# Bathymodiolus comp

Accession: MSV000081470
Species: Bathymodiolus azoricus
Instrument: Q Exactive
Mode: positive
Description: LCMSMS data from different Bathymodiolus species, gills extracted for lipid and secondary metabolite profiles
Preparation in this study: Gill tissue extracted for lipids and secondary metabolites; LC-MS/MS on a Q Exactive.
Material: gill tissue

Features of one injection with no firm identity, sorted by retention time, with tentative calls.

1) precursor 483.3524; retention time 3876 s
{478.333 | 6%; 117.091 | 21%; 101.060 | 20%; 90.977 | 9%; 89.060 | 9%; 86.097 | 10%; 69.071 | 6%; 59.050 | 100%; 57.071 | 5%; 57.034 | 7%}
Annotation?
Fragment formulas: 117.091 C6H13O2+, 101.060 C5H9O2+, 89.060 C4H9O2+, 69.071 C5H9+, 59.050 C3H7O+, 57.034 C3H5O+. Likely PPG (8), CC(O)COC(C)COC(C)COC(C)COC(C)COC(C)COC(C)COC(C)CO or a close isomer (C24H50O9, [M+H]+).
Chance of each structure for C24H50O9 [M+H]+: PPG (8), CC(O)COC(C)COC(C)COC(C)COC(C)COC(C)COC(C)COC(C)CO: 0.13 | CC(O)COC(C)COC(C)COC(C)COCC(C)OCC(C)OCC(C)OCC(C)O: 0.08 | not listed: 0.79

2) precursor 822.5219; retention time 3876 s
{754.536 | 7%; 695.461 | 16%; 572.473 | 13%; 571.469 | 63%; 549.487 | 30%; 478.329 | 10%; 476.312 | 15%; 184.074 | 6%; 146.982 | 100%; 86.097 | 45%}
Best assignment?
Fragments with one fitting formula: 86.097 C5H12N+.

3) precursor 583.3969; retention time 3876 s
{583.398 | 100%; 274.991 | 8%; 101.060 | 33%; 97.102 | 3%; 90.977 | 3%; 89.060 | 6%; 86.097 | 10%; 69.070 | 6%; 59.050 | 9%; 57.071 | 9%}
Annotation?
Fragments with one fitting formula: 101.060 C5H9O2+, 89.060 C4H9O2+, 86.097 C5H12N+, 69.070 C5H9+, 57.071 C4H9+. Often a marker: 89.060 (polyethylene glycol unit); isomers are possible.

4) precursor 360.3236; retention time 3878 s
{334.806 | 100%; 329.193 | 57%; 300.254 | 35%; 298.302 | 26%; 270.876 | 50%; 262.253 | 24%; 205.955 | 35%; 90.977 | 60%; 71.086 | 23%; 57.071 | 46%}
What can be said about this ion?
Fragments with one fitting formula: 71.086 C5H11+.

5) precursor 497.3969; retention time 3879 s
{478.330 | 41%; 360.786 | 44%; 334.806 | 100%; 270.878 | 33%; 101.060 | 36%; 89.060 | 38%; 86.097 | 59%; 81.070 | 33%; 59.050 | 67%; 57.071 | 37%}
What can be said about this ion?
Fragments with one fitting formula: 101.060 C5H9O2+, 89.060 C4H9O2+, 86.097 C5H12N+, 81.070 C6H9+, 59.050 C3H7O+. Often a marker: 89.060 (polyethylene glycol unit); isomers are possible.

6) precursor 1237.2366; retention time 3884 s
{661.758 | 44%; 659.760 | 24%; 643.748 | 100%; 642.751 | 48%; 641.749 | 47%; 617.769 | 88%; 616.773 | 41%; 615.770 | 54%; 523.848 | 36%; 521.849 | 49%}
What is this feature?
Not annotated.

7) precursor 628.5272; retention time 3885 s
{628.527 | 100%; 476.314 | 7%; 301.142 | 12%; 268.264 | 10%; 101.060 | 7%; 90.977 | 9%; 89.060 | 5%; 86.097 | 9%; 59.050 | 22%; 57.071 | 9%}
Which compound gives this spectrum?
A weak lead: Cer 38:3;O3, C38H71NO4, [M+Na]+. Another ion of the same compound would help confirm this.

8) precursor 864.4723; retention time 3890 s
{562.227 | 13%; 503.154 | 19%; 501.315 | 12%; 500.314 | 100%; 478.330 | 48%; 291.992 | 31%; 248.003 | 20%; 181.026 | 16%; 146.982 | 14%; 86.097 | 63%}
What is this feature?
Fragments with one fitting formula: 86.097 C5H12N+.
